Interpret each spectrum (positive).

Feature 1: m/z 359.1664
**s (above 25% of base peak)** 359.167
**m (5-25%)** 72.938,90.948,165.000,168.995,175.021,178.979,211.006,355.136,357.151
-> Reads as iron adduct ion (FeC17H34NOCl+). A better scan would help confirm this. RT 7.8 min.

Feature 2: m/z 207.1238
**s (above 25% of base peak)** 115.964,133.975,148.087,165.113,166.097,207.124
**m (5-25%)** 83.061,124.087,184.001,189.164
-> Ion formula C10H15N4O+; adduct and structure open. RT 7.9 min.
Peak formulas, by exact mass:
  207.124 precursor
  166.097 C8H12N3O+ (loss of C2H3N)
  165.113 C8H13N4+ (loss of C2H2O)
  148.087 C8H10N3+ (loss of C2H5NO)
  124.087 C6H10N3+ (loss of C4H5NO)
  83.061 C4H7N2+

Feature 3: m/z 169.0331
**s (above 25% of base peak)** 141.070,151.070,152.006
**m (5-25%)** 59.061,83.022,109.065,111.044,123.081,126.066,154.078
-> Tentative composition C3H6N4NaO3+. RT 7.7 min.

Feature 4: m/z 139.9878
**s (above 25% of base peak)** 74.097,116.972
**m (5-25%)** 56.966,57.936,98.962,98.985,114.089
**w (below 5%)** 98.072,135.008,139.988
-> Likely inorganic or metal-containing ion. A better scan would help confirm this. RT 7.1 min.

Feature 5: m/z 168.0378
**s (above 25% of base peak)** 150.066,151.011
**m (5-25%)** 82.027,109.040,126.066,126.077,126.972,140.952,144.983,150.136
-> Precursor loses NH3 to 151.011. Formula: undetermined. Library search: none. RT 7.9 min.

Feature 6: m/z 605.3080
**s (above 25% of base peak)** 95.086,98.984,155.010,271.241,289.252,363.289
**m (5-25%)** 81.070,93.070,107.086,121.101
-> Tentative composition C29H50O11P+. RT 6.1 min.
Peak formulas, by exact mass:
  363.289 C23H39O3+
  155.010 C3H8O5P+
  121.101 C9H13+
  107.086 C8H11+
  98.984 H4O4P+
  95.086 C7H11+
  93.070 C7H9+
  81.070 C6H9+

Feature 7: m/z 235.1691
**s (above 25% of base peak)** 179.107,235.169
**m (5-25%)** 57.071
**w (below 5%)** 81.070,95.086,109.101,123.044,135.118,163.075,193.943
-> [M+H]+ of C15H22O2, probably 3,5-Ditert-butyl-4-hydroxybenzaldehyde, CC(C)(C)c1cc(C=O)cc(C(C)(C)C)c1O. RT 6.3 min.
Peak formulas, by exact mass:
  235.169 precursor
  179.107 C11H15O2+ (loss of C4H8)
  123.044 C7H7O2+
  109.101 C8H13+
  95.086 C7H11+
  81.070 C6H9+
  57.071 C4H9+
Structure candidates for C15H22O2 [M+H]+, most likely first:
  3,5-Ditert-butyl-4-hydroxybenzaldehyde, CC(C)(C)c1cc(C=O)cc(C(C)(C)C)c1O, p=0.88
  3,5-Di-tert-butylsalicylaldehyde, CC(C)(C)c1cc(C=O)c(O)c(C(C)(C)C)c1, p=0.06
  something else, p=0.06

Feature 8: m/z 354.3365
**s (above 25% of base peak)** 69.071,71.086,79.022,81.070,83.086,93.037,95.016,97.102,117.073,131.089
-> Tentative composition C22H44NO2+. RT 7.9 min.
Peak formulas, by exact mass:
  97.102 C7H13+
  83.086 C6H11+
  81.070 C6H9+
  71.086 C5H11+
  69.071 C5H9+

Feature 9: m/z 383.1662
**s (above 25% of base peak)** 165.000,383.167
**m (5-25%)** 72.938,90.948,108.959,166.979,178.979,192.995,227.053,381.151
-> Reads as iron adduct ion (FeC14H35N2O4S+). RT 7.7 min.

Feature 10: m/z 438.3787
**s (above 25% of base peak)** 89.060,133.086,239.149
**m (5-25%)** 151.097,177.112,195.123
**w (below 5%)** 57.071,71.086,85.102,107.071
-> Likely formula C23H48O6 ([M+NH4]+, ion C23H52NO6+). Likely class: Organooxygen compounds. RT 7.4 min.
Peak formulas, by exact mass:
  239.149 C10H23O6+
  195.123 C8H19O5+
  151.097 C6H15O4+
Structure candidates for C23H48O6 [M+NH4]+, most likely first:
  2-[2-[2-[2-(2-tridecoxyethoxy)ethoxy]ethoxy]ethoxy]ethanol, CCCCCCCCCCCCCOCCOCCOCCOCCOCCO, p=0.20
  CCCCCCCCCCCC(C)OCCOCCOCCOCCOCCO (in silico), p=0.11
  something else, p=0.69

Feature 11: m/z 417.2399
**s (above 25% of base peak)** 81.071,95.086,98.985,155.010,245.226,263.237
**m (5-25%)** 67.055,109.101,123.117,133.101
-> Tentative composition C21H38O6P+. RT 6.4 min.
Peak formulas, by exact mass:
  263.237 C18H31O+
  245.226 C18H29+
  155.010 C3H8O5P+
  133.101 C10H13+
  123.117 C9H15+
  109.101 C8H13+
  98.985 H4O4P+
  95.086 C7H11+
  81.071 C6H9+
  67.055 C5H7+
Structure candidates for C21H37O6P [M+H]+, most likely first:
  CPA(18:2(9Z,12Z)/0:0), CCCCCC=CCC=CCCCCCCCC(=O)OCC1COP(=O)(O)O1, p=0.43
  something else, p=0.57

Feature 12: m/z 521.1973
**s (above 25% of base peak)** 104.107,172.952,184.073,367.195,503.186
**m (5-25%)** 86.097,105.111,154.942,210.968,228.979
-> Small ions: 104.107 C5H14NO+, 86.097 C5H12N+. Possible markers: 104.107 (choline). Formula: undetermined. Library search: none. RT 6.0 min.

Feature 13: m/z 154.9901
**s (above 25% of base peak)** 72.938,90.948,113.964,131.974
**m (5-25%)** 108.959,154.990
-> Likely inorganic or metal-containing ion. RT 7.7 min.

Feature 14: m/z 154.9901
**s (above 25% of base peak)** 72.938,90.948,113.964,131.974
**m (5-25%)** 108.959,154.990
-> Likely inorganic or metal-containing ion. RT 8.0 min.

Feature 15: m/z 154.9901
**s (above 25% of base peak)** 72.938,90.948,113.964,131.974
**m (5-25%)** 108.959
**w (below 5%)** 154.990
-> Likely inorganic or metal-containing ion. RT 7.0 min.

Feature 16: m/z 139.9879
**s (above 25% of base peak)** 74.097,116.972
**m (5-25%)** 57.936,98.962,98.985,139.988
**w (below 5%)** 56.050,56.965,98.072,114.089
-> Likely inorganic or metal-containing ion. A better scan would help confirm this. RT 8.0 min.

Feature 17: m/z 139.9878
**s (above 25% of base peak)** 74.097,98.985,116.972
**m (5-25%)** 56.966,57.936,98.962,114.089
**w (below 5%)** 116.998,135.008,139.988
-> Likely inorganic or metal-containing ion. A better scan would help confirm this. RT 6.8 min.

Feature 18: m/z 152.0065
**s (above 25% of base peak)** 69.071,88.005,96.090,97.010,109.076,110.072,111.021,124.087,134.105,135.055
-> Tentative composition C3H3N3NaO3+. Another ion of the same compound would help confirm this. Much of the strong signal is not assigned to this ion. RT 7.9 min.

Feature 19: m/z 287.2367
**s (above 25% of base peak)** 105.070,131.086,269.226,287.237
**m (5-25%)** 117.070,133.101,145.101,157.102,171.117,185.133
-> Likely formula C20H32O2 ([M+H-H2O]+, ion C20H31O+). RT 7.8 min.
Peak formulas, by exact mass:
  287.237 precursor
  269.226 C20H29+ (loss of H2O)
  185.133 C14H17+
  171.117 C13H15+
  157.102 C12H13+
  145.101 C11H13+
  133.101 C10H13+
  131.086 C10H11+
  117.070 C9H9+
  105.070 C8H9+

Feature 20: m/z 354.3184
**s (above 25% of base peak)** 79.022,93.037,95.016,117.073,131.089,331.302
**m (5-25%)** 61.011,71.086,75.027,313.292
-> Formula: undetermined. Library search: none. RT 8.1 min.

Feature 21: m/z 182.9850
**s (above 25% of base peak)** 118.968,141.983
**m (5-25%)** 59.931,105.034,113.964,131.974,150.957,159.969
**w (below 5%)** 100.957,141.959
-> Likely inorganic or metal-containing ion. RT 7.3 min.

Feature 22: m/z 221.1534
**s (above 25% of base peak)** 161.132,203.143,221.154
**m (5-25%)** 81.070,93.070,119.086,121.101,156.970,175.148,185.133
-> Likely formula C14H20O2 ([M+H]+, ion C14H21O2+). RT 7.8 min.
Peak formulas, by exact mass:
  221.154 precursor
  203.143 C14H19O+ (loss of H2O)
  185.133 C14H17+ (loss of 2 H2O)
  175.148 C13H19+ (loss of CH2O2)
  161.132 C12H17+ (loss of C2H4O2)
  121.101 C9H13+
  119.086 C9H11+
  93.070 C7H9+
  81.070 C6H9+
Structure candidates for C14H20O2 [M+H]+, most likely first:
  C=C1CCCC2(C)CC3OC(=O)CC3CC12, p=0.13
  something else, p=0.87

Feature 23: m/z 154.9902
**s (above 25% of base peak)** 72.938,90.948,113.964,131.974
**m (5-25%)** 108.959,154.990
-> Likely inorganic or metal-containing ion. RT 7.3 min.

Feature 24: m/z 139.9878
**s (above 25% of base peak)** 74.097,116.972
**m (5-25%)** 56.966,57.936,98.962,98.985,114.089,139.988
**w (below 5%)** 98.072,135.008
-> Likely inorganic or metal-containing ion. A better scan would help confirm this. RT 7.6 min.

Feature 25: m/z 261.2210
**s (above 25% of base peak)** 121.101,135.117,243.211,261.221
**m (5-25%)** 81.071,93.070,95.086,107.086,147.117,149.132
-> Tentatively the lipid FA 18:3 (C18H30O2, [M+H-H2O]+). RT 7.5 min.
Peak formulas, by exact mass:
  261.221 precursor
  243.211 C18H27+ (loss of H2O)
  149.132 C11H17+
  147.117 C11H15+
  135.117 C10H15+
  121.101 C9H13+
  107.086 C8H11+
  95.086 C7H11+
  93.070 C7H9+
  81.071 C6H9+

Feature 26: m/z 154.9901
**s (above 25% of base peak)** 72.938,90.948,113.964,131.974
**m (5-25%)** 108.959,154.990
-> Likely inorganic or metal-containing ion. RT 6.6 min.

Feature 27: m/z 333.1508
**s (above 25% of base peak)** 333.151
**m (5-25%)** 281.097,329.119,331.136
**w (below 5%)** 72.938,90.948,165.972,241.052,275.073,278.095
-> Reads as iron adduct ion (FeC16H27N3O+). A better scan would help confirm this. RT 7.5 min.

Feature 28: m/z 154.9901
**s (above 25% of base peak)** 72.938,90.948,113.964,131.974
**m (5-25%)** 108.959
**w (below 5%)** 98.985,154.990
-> Likely inorganic or metal-containing ion. RT 6.2 min.

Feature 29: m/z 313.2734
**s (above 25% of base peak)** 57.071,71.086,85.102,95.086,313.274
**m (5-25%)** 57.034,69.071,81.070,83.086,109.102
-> Tentatively the lipid MG 16:0 (C19H38O4, [M+H-H2O]+). RT 7.6 min.
Peak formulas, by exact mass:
  313.274 precursor
  109.102 C8H13+
  95.086 C7H11+
  85.102 C6H13+
  83.086 C6H11+
  81.070 C6H9+
  71.086 C5H11+
  69.071 C5H9+
  57.071 C4H9+
  57.034 C3H5O+

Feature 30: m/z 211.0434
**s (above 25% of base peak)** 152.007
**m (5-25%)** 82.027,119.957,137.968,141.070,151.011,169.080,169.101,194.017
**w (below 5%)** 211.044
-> Tentative formulas, best first: C6H16BrN2O+ (48% of fragment height). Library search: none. RT 7.7 min.

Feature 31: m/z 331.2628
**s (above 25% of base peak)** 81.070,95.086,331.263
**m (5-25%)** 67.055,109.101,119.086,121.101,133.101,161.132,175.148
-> Tentatively the lipid FA 22:4;O (C22H36O3, [M+H-H2O]+). RT 7.9 min.
Peak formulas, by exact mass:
  331.263 precursor
  175.148 C13H19+
  161.132 C12H17+
  133.101 C10H13+
  121.101 C9H13+
  119.086 C9H11+
  109.101 C8H13+
  95.086 C7H11+
  81.070 C6H9+
  67.055 C5H7+

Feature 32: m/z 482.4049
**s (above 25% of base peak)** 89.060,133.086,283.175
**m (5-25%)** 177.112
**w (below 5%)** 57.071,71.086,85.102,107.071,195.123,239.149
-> Likely formula C25H52O7 ([M+NH4]+, ion C25H56NO7+). Likely class: Organooxygen compounds. RT 7.4 min.
Peak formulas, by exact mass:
  283.175 C12H27O7+
Structure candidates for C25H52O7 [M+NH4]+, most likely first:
  CCCCCCCCCCCCCOCCOCCOCCOCCOCCOCCO, p=0.27
  CCCCCCCCCCCC(C)OCCOCCOCCOCCOCCOCCO (in silico), p=0.08
  something else, p=0.65

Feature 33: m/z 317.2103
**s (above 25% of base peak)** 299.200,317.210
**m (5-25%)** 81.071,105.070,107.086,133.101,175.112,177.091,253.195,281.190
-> Tentatively CC1=CCCC2(C)OC2CCC(C)=CC2OC(=O)C(C)=C2CC1 or a related isomer (C20H28O3, [M+H]+). RT 6.0 min.
Peak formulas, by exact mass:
  317.210 precursor
  299.200 C20H27O2+ (loss of H2O)
  281.190 C20H25O+ (loss of 2 H2O)
  253.195 C19H25+ (loss of CH2O2 + H2O)
  177.091 C11H13O2+
  175.112 C12H15O+
  133.101 C10H13+
  107.086 C8H11+
  105.070 C8H9+
  81.071 C6H9+
Structure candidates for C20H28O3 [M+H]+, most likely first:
  CC1=CCCC2(C)OC2CCC(C)=CC2OC(=O)C(C)=C2CC1, p=0.48
  isosarcophine, CC1=CC2OC(=O)C(C)=C2CCC2(C)OC2CCC(C)=CCC1, p=0.07
  CC1=CC2OC(=O)C(C)=C2CCC2(C)CCC=C(C)C(CC1)O2, p=0.06
  C=C1CCC2OC2(C)CC2OC(=O)C(C)=C3CCC(C)(CC1)C32, p=0.04
  iso-sarcophinone, CC1=CC2OC(=O)C(C)=C2CCC(C)=CCCC(C)C(=O)CC1, p=0.04
  something else, p=0.31

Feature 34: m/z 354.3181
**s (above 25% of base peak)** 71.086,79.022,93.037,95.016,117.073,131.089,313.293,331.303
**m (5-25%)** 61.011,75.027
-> Formula: undetermined. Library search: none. RT 7.8 min.

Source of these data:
Sample origin: Mus musculus
Acquired on: Q Exactive
Method: C18 RP UHPLC, Q Exactive, positive mode
Treatment: LCMV infection (lymphocytic choriomeningitis virus)
Extract: 80% methanol
Material: blood serum
Study: Lab Serum Samples 11122019
Keywords: Mouse, serum
